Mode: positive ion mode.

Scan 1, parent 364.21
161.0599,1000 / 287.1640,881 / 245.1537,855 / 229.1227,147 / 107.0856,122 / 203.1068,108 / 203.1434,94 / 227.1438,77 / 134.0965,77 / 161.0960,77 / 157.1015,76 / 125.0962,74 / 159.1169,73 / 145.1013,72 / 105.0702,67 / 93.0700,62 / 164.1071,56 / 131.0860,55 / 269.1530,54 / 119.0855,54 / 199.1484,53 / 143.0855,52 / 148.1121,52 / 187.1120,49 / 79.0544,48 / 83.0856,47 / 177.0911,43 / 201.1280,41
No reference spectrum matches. Formula: undetermined. Low-mass fragments fit 164.1071 C10H14NO+, 159.1169 C12H15+, 157.1015 C12H13+, 134.0965 C9H12N+, 125.0962 C8H13O+, 107.0856 C8H11+, 105.0702 C8H9+, 93.0700 C7H9+. RT = 547 s

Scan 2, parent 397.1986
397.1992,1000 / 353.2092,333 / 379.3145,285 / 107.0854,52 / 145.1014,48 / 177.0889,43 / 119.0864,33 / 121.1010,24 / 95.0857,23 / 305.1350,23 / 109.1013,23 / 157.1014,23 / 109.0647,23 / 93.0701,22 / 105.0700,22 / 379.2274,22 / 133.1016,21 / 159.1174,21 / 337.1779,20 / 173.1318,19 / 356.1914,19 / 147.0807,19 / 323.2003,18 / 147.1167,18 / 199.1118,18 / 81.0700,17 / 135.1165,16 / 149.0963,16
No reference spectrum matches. Formula: undetermined. Low-mass fragments fit 157.1014 C12H13+, 121.1010 C9H13+, 109.1013 C8H13+, 109.0647 C7H9O+, 107.0854 C8H11+, 105.0700 C8H9+, 95.0857 C7H11+, 93.0701 C7H9+. RT = 552 s

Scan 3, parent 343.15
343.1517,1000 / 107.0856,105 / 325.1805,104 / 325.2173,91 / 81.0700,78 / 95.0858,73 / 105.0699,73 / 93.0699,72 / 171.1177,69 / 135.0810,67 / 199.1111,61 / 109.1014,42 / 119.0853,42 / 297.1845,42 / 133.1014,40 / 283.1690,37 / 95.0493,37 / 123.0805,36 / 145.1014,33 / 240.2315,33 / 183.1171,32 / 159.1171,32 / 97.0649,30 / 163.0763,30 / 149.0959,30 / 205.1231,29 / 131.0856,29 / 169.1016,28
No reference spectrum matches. Formula: undetermined. Low-mass fragments fit 171.1177 C13H15+, 135.0810 C9H11O+, 109.1014 C8H13+, 107.0856 C8H11+, 105.0699 C8H9+, 95.0858 C7H11+, 93.0699 C7H9+, 81.0700 C6H9+. RT = 557 s

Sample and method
Source given for the study: environmental samples
Acquired on: Q Exactive
Sample metadata: material: seawater dissolved organic matter; extract: PPL solid-phase extraction, methanol elution; method: C18 reverse phase, positive ESI, Q Exactive; latitude and longitude as deposited: 34.85 N, 121.44 W
Data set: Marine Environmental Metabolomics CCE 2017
